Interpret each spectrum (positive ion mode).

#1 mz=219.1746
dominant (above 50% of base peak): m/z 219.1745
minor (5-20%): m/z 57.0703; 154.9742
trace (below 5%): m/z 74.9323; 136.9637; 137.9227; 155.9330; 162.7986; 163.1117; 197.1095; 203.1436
Ion C15H23O+, likely [M+H]+ of C15H22O; structure open. Retention 10.6 min.

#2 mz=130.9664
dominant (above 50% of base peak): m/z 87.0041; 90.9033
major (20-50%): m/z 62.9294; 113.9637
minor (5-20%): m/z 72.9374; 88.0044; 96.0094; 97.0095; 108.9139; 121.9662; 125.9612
Reads as inorganic or metal-containing ion. Retention 10.6 min.

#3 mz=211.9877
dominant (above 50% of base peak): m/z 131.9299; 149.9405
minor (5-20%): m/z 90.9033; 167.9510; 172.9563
Reads as inorganic or metal-containing ion. Retention 10.7 min.

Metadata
Acquired on: Q Exactive
Run type: blank
Method: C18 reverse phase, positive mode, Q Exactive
Title: ONR Primary - Stool
